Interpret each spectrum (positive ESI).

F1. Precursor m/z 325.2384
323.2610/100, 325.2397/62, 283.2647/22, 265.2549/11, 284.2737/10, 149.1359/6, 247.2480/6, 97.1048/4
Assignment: Tentative composition C19H33O4+. The call may need more than this one scan. Some main peaks are unassigned, so the spectrum may be mixed. Observed at 6.4 min.

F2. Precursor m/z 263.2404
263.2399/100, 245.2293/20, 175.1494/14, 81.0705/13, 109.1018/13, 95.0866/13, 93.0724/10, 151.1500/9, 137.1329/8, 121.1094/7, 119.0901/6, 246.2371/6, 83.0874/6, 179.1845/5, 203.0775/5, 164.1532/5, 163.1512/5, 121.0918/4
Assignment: Precursor loses H2O to 245.2293. Observed at 6.7 min.

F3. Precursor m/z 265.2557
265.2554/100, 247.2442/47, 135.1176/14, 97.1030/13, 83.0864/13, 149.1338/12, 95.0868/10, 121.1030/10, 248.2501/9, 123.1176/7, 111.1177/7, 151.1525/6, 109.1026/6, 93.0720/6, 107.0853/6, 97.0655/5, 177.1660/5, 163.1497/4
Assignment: Precursor loses H2O to 247.2442. By mass alone: 149.1338 C11H17+, 95.0868 C7H11+. Observed at 6.3 min.

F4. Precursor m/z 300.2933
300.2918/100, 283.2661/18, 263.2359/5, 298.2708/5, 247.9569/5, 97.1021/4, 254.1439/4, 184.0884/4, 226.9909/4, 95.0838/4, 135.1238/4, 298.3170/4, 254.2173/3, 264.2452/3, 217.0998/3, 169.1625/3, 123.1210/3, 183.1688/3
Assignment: Precursor loses NH3 to 283.2661. By mass alone: 97.1021 C7H13+. Observed at 6.6 min.

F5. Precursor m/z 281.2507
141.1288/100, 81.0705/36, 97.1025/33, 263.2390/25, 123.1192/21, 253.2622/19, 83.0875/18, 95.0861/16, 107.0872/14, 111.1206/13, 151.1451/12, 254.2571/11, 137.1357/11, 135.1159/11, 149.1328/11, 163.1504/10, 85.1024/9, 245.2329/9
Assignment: The ion at 141.1288 would be the monomer if this is a proton-bound dimer. Precursor loses H2O to 263.2390. By mass alone: 141.1288 C9H17O+, 97.1025 C7H13+, 85.1024 C6H13+, 81.0705 C6H9+. Observed at 6.5 min.

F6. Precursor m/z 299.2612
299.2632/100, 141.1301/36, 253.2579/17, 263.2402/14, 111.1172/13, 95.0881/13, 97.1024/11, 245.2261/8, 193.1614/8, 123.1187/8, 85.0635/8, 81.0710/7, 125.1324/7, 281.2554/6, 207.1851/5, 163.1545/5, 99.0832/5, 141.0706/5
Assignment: Precursor loses 2 H2O to 263.2402. By mass alone: 97.1024 C7H13+, 81.0710 C6H9+. Observed at 6.5 min.

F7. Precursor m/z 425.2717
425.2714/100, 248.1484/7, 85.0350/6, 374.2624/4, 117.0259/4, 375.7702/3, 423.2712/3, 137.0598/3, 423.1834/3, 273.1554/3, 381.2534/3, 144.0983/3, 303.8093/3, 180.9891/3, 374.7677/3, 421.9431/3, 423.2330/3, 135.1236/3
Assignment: Tentative composition C27H37O4+. A better scan would help confirm this. Observed at 6.6 min.

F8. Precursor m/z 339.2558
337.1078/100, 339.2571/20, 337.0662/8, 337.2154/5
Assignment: Tentative composition C20H35O4+. A better scan would help confirm this. Some main peaks are unassigned, so the spectrum may be mixed. Observed at 6.6 min.

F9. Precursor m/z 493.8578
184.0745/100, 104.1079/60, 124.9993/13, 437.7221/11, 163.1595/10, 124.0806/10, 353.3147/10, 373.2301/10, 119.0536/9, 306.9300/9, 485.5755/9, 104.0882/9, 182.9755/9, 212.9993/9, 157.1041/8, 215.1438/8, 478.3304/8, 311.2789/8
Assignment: By mass alone: 104.1079 C5H14NO+. Observed at 6.4 min.

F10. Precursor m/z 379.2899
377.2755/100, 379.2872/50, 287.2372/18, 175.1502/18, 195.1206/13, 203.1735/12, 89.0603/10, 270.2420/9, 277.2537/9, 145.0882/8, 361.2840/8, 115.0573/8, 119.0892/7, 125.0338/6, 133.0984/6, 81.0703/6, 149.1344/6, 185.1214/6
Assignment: By mass alone: 89.0603 C4H9O2+, 81.0703 C6H9+. Observed at 6.7 min.

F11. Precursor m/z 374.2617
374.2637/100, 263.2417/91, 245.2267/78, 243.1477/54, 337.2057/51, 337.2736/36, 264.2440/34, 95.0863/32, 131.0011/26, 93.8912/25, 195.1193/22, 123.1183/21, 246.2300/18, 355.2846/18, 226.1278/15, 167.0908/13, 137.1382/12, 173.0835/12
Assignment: By mass alone: 95.0863 C7H11+. Observed at 6.7 min.

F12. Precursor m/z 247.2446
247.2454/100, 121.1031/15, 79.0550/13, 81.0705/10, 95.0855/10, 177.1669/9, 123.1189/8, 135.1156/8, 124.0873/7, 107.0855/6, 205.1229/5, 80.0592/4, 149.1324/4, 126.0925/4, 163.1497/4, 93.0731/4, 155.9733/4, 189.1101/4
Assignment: By mass alone: 81.0705 C6H9+, 79.0550 C6H7+. Observed at 6.3 min.

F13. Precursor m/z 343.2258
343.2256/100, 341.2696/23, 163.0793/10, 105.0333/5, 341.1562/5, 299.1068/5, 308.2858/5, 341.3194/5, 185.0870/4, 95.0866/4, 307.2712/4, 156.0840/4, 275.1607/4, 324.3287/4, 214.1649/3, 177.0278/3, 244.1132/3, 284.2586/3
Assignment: Tentative composition C20H32NaO3+. A better scan would help confirm this. Observed at 6.5 min.

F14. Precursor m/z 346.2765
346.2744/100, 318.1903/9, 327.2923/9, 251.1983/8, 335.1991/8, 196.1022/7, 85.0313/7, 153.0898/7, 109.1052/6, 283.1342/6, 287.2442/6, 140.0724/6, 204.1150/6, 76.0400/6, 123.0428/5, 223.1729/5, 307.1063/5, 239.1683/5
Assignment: Tentative composition C22H36NO2+. A better scan would help confirm this. Observed at 6.4 min.

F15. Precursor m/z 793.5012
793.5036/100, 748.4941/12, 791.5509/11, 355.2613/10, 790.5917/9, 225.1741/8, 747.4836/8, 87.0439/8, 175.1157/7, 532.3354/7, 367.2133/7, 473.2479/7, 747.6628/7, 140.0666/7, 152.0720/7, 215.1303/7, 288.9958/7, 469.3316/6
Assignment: Tentative composition C42H75NaO10P+. Another ion of the same compound would help confirm this. Observed at 6.5 min.

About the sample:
Species: Homo sapiens
Acquired on: impact
Time: day 12
Clinical group: healthy
Method: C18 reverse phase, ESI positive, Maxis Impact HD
Extract: ethanol-water (9:1)
Material: feces
Data set: Malawi Legume Study
MassIVE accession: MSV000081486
